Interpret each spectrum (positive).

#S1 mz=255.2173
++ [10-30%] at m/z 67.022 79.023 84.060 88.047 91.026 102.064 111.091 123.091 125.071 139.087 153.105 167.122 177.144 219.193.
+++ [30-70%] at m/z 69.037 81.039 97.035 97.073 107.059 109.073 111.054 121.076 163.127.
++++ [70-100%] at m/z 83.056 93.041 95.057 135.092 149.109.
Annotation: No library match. No formula scored well. Small ions: 139.087 C7H11N2O+, 123.091 C7H11N2+. Elutes at 348 s.

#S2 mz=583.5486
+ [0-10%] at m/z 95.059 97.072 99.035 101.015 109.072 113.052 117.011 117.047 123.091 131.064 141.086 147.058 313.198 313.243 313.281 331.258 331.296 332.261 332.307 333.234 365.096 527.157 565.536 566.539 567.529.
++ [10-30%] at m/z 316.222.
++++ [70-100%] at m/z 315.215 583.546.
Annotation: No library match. Ranked ion formulas (unconfirmed): C37H75O2S+ (score 0.38, explains 38%). Elutes at 381 s.

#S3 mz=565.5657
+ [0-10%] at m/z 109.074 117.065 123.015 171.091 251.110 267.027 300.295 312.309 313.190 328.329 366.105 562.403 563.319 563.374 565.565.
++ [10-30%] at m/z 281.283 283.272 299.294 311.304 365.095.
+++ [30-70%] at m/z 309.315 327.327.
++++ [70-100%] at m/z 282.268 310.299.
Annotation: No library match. Ranked ion formulas (unconfirmed): C36H73N2O2+ (score 0.34, explains 60%). Elutes at 432 s.

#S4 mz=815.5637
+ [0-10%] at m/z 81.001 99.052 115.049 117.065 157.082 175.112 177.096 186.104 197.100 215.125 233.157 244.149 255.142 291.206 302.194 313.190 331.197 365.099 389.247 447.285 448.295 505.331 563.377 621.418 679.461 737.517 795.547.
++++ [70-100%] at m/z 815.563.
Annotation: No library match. No formula scored well. Losses from the precursor: C6H6 to 737.517. Small ions: 117.065 C4H9N2O2+. Elutes at 424 s.

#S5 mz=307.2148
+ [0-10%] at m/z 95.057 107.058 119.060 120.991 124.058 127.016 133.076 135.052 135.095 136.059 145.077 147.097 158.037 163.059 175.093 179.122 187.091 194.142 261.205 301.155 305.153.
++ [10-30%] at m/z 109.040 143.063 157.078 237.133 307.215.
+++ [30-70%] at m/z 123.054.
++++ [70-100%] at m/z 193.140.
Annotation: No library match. No formula scored well. Small ions: 119.060 C7H7N2+, 109.040 C5H5N2O+. Elutes at 297 s.

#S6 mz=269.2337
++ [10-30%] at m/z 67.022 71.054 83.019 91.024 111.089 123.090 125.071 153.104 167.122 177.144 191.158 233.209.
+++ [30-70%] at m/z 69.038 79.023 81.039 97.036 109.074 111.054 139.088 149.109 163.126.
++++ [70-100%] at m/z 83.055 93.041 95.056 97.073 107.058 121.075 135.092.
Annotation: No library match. No formula scored well. Elutes at 361 s.

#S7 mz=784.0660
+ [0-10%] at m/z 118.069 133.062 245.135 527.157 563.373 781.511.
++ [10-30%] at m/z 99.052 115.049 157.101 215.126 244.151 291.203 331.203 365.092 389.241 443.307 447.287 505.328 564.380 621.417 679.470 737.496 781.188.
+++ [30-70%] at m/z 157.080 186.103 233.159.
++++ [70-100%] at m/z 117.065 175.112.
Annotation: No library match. No formula scored well. Small ions: 157.101 C12H13+, 115.049 C4H7N2O2+. Elutes at 413 s.

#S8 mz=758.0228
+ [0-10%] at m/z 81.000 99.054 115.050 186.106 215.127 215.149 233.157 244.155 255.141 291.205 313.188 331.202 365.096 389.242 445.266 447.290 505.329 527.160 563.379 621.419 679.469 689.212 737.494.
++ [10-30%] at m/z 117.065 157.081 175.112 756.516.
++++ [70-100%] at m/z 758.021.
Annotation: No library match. No formula scored well. Small ions: 117.065 C4H9N2O2+, 115.050 C4H7N2O2+. Elutes at 410 s.

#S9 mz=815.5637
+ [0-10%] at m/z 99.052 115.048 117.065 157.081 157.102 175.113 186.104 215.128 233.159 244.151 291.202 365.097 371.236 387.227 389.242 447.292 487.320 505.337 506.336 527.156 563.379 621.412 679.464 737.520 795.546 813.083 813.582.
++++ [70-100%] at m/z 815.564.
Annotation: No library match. No formula scored well. Small ions: 157.102 C12H13+. Elutes at 423 s.

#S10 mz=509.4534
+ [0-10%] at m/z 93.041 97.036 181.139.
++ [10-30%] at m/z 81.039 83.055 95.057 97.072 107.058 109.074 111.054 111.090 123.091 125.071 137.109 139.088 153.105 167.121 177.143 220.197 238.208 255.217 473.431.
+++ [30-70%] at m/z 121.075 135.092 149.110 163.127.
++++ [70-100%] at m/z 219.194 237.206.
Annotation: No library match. No formula scored well. Losses from the precursor: 2 H2O to 473.431. Small ions: 123.091 C7H11N2+, 121.075 C7H9N2+. Elutes at 350 s.

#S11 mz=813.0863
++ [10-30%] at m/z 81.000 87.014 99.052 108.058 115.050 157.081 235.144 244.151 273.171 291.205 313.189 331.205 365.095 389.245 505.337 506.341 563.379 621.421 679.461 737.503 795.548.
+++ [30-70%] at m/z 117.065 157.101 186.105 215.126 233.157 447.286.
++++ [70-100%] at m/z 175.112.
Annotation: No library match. No formula scored well. Small ions: 157.101 C12H13+, 115.050 C4H7N2O2+. Elutes at 423 s.

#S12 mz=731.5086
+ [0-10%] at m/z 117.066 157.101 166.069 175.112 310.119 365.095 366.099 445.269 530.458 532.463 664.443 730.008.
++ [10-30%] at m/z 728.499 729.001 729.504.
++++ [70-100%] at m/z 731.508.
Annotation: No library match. No formula scored well. Small ions: 157.101 C12H13+, 117.066 C4H9N2O2+. Elutes at 394 s.

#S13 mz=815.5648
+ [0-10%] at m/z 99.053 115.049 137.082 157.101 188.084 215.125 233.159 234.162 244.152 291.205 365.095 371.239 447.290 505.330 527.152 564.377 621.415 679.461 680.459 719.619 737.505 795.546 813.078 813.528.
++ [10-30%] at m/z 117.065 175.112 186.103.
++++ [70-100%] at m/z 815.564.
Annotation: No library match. No formula scored well. Small ions: 157.101 C12H13+, 117.065 C4H9N2O2+, 115.049 C4H7N2O2+. Elutes at 422 s.

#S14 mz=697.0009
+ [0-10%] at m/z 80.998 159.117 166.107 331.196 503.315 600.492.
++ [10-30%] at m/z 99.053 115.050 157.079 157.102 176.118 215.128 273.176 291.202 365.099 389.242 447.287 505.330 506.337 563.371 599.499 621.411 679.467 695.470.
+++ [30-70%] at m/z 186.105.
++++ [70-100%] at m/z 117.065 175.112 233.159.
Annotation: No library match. No formula scored well. Small ions: 157.102 C12H13+, 117.065 C4H9N2O2+, 115.050 C4H7N2O2+. Elutes at 390 s.

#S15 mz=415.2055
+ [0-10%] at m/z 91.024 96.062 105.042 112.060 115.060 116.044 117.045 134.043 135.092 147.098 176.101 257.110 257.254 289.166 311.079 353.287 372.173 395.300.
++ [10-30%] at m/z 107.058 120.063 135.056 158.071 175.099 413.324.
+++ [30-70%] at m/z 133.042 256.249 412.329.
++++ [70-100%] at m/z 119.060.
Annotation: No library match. No formula scored well. Small ions: 135.092 C8H11N2+, 119.060 C7H7N2+, 117.045 C7H5N2+. Elutes at 274 s.

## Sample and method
Species: Amycolatopsis sp. AA4
MS platform: impact HD
Time: 4 days
Strain: AA4
Extract: 50% methanol in water
Method: C18 reversed phase, positive ESI, Q-TOF (impact HD)
Genome: CP024894
Medium: ISP2 agar
Dataset: Amycolatopsis sp AA4 - small dataset
Keywords: Amycolatopsis, Actinobacteria
MassIVE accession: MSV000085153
